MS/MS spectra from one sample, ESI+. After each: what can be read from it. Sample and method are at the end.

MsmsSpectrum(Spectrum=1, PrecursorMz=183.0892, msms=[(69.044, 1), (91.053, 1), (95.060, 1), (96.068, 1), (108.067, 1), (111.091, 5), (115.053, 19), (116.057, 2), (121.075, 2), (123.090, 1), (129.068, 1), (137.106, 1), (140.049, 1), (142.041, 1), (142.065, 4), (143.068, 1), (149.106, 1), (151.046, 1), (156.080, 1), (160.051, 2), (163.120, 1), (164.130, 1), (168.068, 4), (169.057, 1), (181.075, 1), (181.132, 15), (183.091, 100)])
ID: Likely Harman, Cc1nccc2c1[nH]c1ccccc12 (C12H10N2, [M+H]+). Observed at 261 s.
Peak formulas, by exact mass: 69.044 = C3H5N2+; 91.053 = C7H7+; 95.060 = C5H7N2+; 115.053 = C9H7+; 142.065 = C10H8N+; 156.080 = C11H10N+; 168.068 = C11H8N2+•; 183.091 = C12H11N2+ precursor
Possible structures for C12H10N2 [M+H]+ (probability): Harman, Cc1nccc2c1[nH]c1ccccc12, p=0.82; other, p=0.18

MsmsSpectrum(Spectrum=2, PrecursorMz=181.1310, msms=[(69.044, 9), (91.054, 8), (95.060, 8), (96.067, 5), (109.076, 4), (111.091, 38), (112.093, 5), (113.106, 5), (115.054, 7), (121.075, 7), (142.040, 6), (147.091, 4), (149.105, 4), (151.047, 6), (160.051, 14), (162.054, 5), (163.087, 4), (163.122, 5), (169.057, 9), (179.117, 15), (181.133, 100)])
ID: Ion C10H17N2O+, likely [M+H]+ of C10H16N2O; structure open. A better scan would help confirm this. Observed at 278 s.
Peak formulas, by exact mass: 69.044 = C3H5N2+; 91.054 = C7H7+; 95.060 = C5H7N2+; 109.076 = C6H9N2+; 111.091 = C6H11N2+; 113.106 = C6H13N2+; 121.075 = C7H9N2+; 147.091 = C9H11N2+; 163.122 = C10H15N2+; 181.133 = C10H17N2O+ precursor

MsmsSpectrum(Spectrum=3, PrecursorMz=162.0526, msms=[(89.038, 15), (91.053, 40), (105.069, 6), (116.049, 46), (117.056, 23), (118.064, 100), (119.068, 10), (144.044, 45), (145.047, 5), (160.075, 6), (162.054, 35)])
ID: [M+H]+ of C9H7NO2; best candidate, uncertain: Indole-3-carboxylic acid, O=C(O)c1c[nH]c2ccccc12. Likely class: Indoles and derivatives. Observed at 279 s.
Peak formulas, by exact mass: 89.038 = C7H5+; 91.053 = C7H7+; 116.049 = C8H6N+; 117.056 = C8H7N+•; 118.064 = C8H8N+; 144.044 = C9H6NO+; 162.054 = C9H8NO2+ precursor
Possible structures for C9H7NO2 [M+H]+ (probability): Indole-3-carboxylic acid, O=C(O)c1c[nH]c2ccccc12, p=0.58; Indole-2-carboxylic acid, O=C(O)c1cc2ccccc2[nH]1, p=0.03; other, p=0.39

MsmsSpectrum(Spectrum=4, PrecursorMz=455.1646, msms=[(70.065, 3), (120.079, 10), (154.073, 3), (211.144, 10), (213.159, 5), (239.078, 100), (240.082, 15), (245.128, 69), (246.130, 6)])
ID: Tentative composition C24H24N4NaO4+. Observed at 272 s.
Peak formulas, by exact mass: 120.079 = C8H10N+; 239.078 = C12H12N2NaO2+; 245.128 = C14H17N2O2+

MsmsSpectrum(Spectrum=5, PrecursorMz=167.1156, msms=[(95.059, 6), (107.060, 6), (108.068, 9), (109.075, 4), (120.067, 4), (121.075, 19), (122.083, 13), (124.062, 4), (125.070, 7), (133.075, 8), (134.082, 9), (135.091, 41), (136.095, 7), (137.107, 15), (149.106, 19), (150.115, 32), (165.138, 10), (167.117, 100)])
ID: Ion C9H15N2O+, likely [M+H]+ of C9H14N2O; structure open. Observed at 256 s.
Peak formulas, by exact mass: 95.059 = C5H7N2+; 107.060 = C6H7N2+; 108.068 = C6H8N2+•; 109.075 = C6H9N2+; 120.067 = C7H8N2+•; 121.075 = C7H9N2+; 122.083 = C7H10N2+•; 124.062 = C6H8N2O+•; 125.070 = C6H9N2O+; 133.075 = C8H9N2+; 135.091 = C8H11N2+; 137.107 = C8H13N2+; 149.106 = C9H13N2+; 150.115 = C9H14N2+•; 167.117 = C9H15N2O+ precursor

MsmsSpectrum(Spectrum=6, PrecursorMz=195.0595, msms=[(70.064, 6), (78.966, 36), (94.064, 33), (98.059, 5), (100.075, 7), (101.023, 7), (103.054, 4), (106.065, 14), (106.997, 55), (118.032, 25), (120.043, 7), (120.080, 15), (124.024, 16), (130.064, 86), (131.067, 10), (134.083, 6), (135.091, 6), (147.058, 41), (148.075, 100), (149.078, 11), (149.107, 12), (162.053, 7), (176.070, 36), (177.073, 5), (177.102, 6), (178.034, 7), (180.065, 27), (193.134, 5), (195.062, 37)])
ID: Composition C6H15N2OS2+; not identified further. A better scan would help confirm this. Much of the strong signal is not assigned to this ion. Observed at 278 s.

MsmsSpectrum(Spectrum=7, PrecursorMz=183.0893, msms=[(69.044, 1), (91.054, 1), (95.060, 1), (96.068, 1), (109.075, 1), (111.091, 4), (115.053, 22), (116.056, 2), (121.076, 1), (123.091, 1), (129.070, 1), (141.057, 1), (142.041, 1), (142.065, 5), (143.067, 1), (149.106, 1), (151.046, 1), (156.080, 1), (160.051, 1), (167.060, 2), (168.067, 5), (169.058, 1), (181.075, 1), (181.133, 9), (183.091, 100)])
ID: Likely Harman, Cc1nccc2c1[nH]c1ccccc12 (C12H10N2, [M+H]+). Observed at 260 s.
Peak formulas, by exact mass: 69.044 = C3H5N2+; 91.054 = C7H7+; 95.060 = C5H7N2+; 115.053 = C9H7+; 129.070 = C10H9+; 142.065 = C10H8N+; 156.080 = C11H10N+; 167.060 = C11H7N2+; 168.067 = C11H8N2+•; 183.091 = C12H11N2+ precursor
Possible structures for C12H10N2 [M+H]+ (probability): Harman, Cc1nccc2c1[nH]c1ccccc12, p=0.83; other, p=0.17

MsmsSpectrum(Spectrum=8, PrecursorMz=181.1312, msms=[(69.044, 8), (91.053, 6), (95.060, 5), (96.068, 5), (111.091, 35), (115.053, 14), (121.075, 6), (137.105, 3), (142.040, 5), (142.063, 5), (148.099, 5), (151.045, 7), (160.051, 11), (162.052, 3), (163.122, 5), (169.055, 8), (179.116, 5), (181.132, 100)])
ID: Tentative composition C10H17N2O+. The call may need more than this one scan. Observed at 269 s.
Peak formulas, by exact mass: 69.044 = C3H5N2+; 95.060 = C5H7N2+; 111.091 = C6H11N2+; 121.075 = C7H9N2+; 148.099 = C9H12N2+•; 163.122 = C10H15N2+; 181.132 = C10H17N2O+ precursor

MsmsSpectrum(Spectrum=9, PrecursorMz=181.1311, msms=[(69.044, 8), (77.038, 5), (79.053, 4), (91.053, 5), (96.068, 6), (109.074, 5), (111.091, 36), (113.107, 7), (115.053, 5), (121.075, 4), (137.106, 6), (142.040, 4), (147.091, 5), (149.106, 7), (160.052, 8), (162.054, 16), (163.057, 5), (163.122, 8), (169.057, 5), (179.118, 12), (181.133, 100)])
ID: Losses from the precursor: H2O to 163.122, CH4O to 149.106. Fragments with one fitting formula: 163.122 C10H15N2+, 137.106 C8H13N2+, 121.075 C7H9N2+, 113.107 C6H13N2+, 111.091 C6H11N2+, 79.053 C6H7+, 77.038 C6H5+. Observed at 276 s.

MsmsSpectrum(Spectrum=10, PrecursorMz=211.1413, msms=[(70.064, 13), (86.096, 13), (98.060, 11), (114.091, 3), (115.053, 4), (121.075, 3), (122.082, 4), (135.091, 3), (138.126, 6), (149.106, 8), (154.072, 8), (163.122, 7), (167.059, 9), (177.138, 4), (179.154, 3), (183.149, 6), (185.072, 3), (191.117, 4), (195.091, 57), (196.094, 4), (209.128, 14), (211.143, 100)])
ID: Composition C11H19N2O2+; not identified further. Observed at 257 s.

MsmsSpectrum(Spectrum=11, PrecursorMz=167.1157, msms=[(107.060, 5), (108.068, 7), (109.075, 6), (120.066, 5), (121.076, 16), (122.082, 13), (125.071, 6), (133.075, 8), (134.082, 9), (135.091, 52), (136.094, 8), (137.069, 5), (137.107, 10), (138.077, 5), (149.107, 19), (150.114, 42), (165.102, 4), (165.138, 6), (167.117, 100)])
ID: Ion C9H15N2O+, likely [M+H]+ of C9H14N2O; structure open. Observed at 273 s.
Peak formulas, by exact mass: 107.060 = C6H7N2+; 108.068 = C6H8N2+•; 121.076 = C7H9N2+; 125.071 = C6H9N2O+; 133.075 = C8H9N2+; 135.091 = C8H11N2+; 137.107 = C8H13N2+; 149.107 = C9H13N2+; 150.114 = C9H14N2+•; 167.117 = C9H15N2O+ precursor

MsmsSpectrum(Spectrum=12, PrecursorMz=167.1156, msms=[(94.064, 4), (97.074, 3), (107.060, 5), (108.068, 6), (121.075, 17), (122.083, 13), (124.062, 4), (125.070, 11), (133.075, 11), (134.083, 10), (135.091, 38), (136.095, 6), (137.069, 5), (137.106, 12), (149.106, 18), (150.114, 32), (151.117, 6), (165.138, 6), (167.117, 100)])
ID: Ion C9H15N2O+, likely [M+H]+ of C9H14N2O; structure open. Observed at 257 s.
Peak formulas, by exact mass: 94.064 = C6H8N+; 107.060 = C6H7N2+; 108.068 = C6H8N2+•; 122.083 = C7H10N2+•; 124.062 = C6H8N2O+•; 125.070 = C6H9N2O+; 133.075 = C8H9N2+; 134.083 = C8H10N2+•; 135.091 = C8H11N2+; 149.106 = C9H13N2+; 150.114 = C9H14N2+•; 167.117 = C9H15N2O+ precursor

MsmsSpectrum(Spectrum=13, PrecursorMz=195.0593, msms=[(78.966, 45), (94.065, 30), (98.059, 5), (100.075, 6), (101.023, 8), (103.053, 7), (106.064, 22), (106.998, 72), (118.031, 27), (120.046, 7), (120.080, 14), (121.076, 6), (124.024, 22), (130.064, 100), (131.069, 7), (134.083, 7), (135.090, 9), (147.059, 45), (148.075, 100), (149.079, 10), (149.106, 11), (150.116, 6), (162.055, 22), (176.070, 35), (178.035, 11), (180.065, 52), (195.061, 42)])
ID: Composition C6H15N2OS2+; not identified further. A better scan would help confirm this. Much of the strong signal is not assigned to this ion. Observed at 277 s.

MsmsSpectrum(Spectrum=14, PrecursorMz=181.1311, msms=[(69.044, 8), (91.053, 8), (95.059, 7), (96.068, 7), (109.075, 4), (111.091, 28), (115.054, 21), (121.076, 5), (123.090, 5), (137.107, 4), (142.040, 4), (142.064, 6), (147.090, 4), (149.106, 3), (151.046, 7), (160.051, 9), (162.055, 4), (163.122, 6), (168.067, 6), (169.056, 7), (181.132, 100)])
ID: Losses from the precursor: H2O to 163.122, CH4O to 149.106. Fragments with one fitting formula: 163.122 C10H15N2+, 137.107 C8H13N2+, 121.076 C7H9N2+, 111.091 C6H11N2+, 109.075 C6H9N2+, 95.059 C5H7N2+. Observed at 267 s.

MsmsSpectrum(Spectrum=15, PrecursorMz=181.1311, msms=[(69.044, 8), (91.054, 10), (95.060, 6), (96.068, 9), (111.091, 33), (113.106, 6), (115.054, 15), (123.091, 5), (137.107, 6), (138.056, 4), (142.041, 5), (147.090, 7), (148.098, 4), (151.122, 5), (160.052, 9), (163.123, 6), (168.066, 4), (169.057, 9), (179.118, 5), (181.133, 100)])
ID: Tentative formulas, best first: C10H17N2O+ 0.67. If C10H17N2O+: assigned ions: 163.123 C10H15N2+, 151.122 C9H15N2+, 137.107 C8H13N2+, 123.091 C7H11N2+, 111.091 C6H11N2+, 95.060 C5H7N2+, 91.054 C7H7+, 69.044 C3H5N2+. Losses from the precursor: H2O to 163.123, CH2O to 151.122. Observed at 270 s.

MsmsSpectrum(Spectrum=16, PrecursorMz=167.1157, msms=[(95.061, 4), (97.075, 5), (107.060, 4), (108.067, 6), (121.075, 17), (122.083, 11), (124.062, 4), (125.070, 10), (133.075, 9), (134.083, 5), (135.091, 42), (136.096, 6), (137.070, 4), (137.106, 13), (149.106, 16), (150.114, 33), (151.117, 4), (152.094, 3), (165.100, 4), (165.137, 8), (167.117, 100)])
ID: Tentative composition C9H15N2O+. A better scan would help confirm this. Observed at 259 s.
Peak formulas, by exact mass: 95.061 = C5H7N2+; 97.075 = C5H9N2+; 107.060 = C6H7N2+; 121.075 = C7H9N2+; 122.083 = C7H10N2+•; 125.070 = C6H9N2O+; 133.075 = C8H9N2+; 134.083 = C8H10N2+•; 135.091 = C8H11N2+; 137.070 = C7H9N2O+; 149.106 = C9H13N2+; 150.114 = C9H14N2+•; 167.117 = C9H15N2O+ precursor
Possible structures for C9H14N2O [M+H]+ (probability): 3-Isobutyl-2-methoxypyrazine, COc1nccnc1CC(C)C, p=0.27; 5-methyl-3-(2-methylpropyl)-1H-pyrazin-2-one, Cc1c[nH]c(=O)c(CC(C)C)n1, p=0.05; 1-methyl-3-(2-methylpropyl)pyrazin-2-one, CC(C)Cc1nccn(C)c1=O, p=0.03; other, p=0.65

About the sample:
Species: Burkholderia
Acquired on: impact
Preparation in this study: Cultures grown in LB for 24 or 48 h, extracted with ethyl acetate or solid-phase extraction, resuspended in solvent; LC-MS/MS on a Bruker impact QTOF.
Time: 48 h
Extract: ethyl acetate
Medium: LB
Strain: Burkholderia cenocepacia K56-2
Genotype: wild type
Dataset: Burkholderia trimethoprim LB
